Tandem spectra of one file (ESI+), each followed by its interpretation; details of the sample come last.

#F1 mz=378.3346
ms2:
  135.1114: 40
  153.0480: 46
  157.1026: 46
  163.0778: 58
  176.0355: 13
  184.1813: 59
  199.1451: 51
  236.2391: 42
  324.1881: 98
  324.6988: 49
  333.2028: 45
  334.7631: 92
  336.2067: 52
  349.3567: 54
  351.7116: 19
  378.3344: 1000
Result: Composition C22H45NNaO2+; not identified further. Another ion of the same compound would help confirm this. Retention 7.3 min.

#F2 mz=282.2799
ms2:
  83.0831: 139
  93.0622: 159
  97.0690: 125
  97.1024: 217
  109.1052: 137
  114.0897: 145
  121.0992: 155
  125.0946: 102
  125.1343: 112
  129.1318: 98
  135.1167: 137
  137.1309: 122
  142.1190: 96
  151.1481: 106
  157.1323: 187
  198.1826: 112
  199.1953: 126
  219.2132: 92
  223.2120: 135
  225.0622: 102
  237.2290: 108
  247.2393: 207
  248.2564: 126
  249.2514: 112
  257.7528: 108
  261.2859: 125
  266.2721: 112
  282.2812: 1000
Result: Ion formula probably C18H36NO+. Retention 7.5 min.

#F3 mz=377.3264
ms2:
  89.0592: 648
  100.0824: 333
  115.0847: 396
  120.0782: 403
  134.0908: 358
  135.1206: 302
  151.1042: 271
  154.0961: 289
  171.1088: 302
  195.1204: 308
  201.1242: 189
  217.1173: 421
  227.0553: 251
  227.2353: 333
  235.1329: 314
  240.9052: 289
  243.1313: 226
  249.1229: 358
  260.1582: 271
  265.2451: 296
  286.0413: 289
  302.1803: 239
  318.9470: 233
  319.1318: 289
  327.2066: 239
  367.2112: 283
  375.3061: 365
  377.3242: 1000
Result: Ion formula probably C21H45O5+. This scan alone may not settle the call. Some main peaks are unassigned, so the spectrum may be mixed. Retention 7.1 min.

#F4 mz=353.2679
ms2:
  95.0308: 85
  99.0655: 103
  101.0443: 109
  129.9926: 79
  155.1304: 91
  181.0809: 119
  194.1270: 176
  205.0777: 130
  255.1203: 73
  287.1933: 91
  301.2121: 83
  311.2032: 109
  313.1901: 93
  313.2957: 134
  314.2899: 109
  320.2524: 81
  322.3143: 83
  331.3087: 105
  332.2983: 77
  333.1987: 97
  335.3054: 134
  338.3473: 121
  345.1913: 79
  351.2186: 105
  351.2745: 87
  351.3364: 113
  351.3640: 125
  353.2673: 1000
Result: Ion formula probably C19H38NaO4+. Another ion of the same compound would help confirm this. Retention 7.4 min.

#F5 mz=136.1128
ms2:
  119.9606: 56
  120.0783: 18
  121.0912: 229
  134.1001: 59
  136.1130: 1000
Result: Ion formula probably C9H14N+. This scan alone may not settle the call. Retention 6.9 min.

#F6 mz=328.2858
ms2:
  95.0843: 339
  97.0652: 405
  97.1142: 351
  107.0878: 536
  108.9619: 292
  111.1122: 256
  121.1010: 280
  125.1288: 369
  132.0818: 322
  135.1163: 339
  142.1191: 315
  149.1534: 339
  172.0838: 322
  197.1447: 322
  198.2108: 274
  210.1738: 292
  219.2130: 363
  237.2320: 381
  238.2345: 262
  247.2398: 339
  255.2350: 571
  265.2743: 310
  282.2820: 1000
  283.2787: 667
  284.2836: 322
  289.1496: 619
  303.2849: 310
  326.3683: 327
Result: Ion formula probably C19H38NO3+. Some main peaks are unassigned, so the spectrum may be mixed. Retention 6.8 min.

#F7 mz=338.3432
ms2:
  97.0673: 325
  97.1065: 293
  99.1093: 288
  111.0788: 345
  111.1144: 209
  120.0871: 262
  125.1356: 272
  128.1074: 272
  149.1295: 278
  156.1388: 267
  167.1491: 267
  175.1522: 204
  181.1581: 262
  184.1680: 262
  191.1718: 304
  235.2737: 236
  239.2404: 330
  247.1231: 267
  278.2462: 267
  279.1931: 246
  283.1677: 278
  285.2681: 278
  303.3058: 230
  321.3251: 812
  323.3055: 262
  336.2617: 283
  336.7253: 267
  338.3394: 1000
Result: Ion formula probably C22H44NO+. This scan alone may not settle the call. Some main peaks are unassigned, so the spectrum may be mixed. Retention 7.3 min.

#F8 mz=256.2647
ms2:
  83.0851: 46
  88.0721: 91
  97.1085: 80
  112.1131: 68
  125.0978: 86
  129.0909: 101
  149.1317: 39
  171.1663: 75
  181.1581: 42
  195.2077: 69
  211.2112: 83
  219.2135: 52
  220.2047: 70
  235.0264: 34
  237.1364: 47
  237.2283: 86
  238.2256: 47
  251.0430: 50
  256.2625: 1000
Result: Ion formula probably C16H34NO+. This scan alone may not settle the call. Retention 7.3 min.

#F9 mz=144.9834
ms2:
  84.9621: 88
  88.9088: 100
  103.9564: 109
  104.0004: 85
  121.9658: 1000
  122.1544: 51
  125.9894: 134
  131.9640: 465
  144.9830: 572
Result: Probably not a sample metabolite as such: chromium adduct ion, CrC2H7NO3+. Retention 7.4 min.

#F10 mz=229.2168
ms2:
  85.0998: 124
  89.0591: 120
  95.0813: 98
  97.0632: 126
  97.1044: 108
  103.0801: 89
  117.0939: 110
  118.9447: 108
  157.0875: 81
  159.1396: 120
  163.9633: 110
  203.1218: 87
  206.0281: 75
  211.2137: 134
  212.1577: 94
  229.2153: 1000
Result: Ion formula probably C14H29O2+. Retention 7.1 min.

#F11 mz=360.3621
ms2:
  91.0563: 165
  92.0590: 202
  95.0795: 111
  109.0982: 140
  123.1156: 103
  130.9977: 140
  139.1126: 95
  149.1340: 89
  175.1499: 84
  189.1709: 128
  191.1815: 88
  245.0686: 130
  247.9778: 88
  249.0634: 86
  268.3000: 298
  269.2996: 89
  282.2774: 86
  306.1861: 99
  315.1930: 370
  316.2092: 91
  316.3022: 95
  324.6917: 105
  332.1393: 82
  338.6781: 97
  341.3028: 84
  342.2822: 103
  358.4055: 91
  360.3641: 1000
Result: Ion formula probably C25H46N+. Retention 6.9 min.

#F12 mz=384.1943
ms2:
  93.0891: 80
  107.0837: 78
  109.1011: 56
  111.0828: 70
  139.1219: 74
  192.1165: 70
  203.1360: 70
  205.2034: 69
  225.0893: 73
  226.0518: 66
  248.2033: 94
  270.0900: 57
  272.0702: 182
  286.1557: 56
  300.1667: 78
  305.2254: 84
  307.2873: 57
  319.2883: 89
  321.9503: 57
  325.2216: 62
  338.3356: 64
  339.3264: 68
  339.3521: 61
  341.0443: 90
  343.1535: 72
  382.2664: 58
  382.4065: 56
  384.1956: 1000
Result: Ion formula probably C24H27NNaO2+. Another ion of the same compound would help confirm this. Retention 7.5 min.

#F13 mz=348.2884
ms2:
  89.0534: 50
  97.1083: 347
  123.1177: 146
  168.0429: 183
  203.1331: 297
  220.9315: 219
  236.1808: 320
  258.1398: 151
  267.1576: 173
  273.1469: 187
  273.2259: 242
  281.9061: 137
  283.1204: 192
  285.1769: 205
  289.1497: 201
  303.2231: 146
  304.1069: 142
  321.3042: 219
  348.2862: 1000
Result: Ion formula probably C22H38NO2+. This scan alone may not settle the call. Some main peaks are unassigned, so the spectrum may be mixed. Retention 7.1 min.

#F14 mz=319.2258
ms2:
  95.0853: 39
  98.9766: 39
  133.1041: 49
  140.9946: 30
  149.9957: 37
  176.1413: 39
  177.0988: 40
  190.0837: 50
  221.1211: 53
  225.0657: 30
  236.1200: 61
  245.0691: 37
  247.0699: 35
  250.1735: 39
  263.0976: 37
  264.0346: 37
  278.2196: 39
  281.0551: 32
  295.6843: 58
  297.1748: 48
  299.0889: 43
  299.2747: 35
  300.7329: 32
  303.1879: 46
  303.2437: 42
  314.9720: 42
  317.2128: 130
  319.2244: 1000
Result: Ion formula probably C18H32NaO3+. Another ion of the same compound would help confirm this. Retention 6.5 min.

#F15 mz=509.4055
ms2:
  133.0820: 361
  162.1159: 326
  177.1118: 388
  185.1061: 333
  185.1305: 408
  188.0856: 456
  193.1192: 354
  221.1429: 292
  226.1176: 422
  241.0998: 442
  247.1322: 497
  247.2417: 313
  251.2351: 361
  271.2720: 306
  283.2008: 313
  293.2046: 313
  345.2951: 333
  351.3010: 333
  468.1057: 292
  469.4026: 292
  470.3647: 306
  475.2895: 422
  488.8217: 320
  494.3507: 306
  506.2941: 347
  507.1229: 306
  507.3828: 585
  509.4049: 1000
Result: Ion formula probably C27H57O8+. This scan alone may not settle the call. Some main peaks are unassigned, so the spectrum may be mixed. Retention 7.1 min.

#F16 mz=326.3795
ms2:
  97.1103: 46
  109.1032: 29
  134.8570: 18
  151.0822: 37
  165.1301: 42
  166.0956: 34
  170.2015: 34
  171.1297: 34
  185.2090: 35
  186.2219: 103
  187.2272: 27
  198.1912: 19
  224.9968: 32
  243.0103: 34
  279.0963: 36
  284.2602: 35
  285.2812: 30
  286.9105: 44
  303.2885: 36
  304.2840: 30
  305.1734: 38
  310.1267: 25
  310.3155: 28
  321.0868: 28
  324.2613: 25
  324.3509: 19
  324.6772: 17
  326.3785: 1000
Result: Ion formula probably C22H48N+. Retention 6.6 min.

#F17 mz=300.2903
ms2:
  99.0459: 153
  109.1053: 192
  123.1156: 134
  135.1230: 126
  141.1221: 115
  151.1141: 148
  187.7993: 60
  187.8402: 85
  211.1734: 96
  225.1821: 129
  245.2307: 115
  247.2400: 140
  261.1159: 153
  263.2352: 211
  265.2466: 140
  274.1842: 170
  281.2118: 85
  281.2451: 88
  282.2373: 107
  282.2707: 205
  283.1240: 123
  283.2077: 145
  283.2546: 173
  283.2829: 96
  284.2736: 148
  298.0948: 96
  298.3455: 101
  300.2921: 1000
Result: Ion formula probably C18H38NO2+. Some main peaks are unassigned, so the spectrum may be mixed. Retention 6.9 min.

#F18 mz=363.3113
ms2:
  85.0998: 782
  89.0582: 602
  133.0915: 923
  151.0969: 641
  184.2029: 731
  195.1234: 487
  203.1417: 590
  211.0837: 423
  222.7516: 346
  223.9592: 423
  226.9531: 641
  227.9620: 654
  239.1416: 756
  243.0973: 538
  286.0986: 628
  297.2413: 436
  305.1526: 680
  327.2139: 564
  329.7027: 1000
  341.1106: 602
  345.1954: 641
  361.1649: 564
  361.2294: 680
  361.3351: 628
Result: Composition C20H43O5+; not identified further. This scan alone may not settle the call. Retention 6.8 min.

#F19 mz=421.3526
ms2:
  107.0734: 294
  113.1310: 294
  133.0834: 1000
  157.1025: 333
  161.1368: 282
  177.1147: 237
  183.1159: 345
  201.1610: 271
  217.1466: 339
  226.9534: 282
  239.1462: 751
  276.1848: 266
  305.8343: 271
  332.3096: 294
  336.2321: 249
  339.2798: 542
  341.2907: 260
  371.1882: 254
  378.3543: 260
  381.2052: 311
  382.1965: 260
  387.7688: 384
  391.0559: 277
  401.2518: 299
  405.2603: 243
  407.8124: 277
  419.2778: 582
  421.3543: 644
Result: Ion formula probably C23H49O6+. This scan alone may not settle the call. Some main peaks are unassigned, so the spectrum may be mixed. Retention 7.1 min.

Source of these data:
Organism: Homo sapiens
Mass spectrometer: maXis
This injection: method: maXis Impact, ESI positive; material: phone surface swab; time: 4 months after first collection (Time2); extract: ethanol-water (1:1)
Title: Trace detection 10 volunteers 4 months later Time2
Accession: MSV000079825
